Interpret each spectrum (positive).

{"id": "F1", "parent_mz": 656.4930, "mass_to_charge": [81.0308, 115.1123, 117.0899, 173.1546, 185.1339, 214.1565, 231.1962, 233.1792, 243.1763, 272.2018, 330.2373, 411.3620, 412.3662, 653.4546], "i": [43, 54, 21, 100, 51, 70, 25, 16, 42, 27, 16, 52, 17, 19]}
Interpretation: Fragments with one fitting formula: 115.1123 C7H15O+. Observed at 8.8 min.

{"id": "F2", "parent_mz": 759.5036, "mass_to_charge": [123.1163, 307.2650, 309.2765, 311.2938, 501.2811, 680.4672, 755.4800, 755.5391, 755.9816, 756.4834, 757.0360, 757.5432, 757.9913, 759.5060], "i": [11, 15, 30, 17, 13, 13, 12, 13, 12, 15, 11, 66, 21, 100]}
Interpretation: Fragments with one fitting formula: 123.1163 C9H15+. Observed at 8.9 min.

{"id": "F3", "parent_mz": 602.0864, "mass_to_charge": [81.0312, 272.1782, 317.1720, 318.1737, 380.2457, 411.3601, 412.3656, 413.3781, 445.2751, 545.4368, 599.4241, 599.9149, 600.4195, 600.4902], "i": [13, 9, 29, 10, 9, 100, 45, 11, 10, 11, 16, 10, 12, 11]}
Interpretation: Not annotated. Observed at 9.0 min.

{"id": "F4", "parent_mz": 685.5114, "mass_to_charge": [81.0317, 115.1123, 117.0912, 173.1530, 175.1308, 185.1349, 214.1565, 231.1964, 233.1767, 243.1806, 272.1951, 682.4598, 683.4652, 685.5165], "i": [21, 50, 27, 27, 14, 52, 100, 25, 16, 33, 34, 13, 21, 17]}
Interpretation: Fragments with one fitting formula: 117.0912 C6H13O2+. Observed at 9.0 min.

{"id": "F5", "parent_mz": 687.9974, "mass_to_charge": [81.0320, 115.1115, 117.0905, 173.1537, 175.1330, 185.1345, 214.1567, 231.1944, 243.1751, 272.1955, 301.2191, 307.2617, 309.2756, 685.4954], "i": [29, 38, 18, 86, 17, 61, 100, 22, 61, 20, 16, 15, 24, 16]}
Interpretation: Fragments with one fitting formula: 173.1537 C10H21O2+, 115.1115 C7H15O+. Observed at 9.0 min.

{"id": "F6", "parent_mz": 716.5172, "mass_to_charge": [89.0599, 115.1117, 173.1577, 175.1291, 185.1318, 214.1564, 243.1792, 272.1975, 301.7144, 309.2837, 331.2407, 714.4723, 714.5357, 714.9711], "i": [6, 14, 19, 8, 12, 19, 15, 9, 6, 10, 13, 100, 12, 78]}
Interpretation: Fragments with one fitting formula: 115.1117 C7H15O+, 89.0599 C4H9O2+. Observed at 9.1 min.

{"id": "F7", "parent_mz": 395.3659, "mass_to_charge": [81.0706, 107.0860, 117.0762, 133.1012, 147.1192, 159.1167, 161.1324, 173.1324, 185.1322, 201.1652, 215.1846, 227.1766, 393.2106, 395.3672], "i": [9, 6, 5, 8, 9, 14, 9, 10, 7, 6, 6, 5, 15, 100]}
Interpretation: The ion is C29H47+. A better scan would help confirm this. Observed at 9.1 min.

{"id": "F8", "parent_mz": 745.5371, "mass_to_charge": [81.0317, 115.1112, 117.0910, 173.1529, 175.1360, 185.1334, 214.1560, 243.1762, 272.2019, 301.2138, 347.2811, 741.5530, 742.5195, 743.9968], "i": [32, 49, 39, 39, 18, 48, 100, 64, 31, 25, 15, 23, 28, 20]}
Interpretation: Fragments with one fitting formula: 117.0910 C6H13O2+. Observed at 9.3 min.
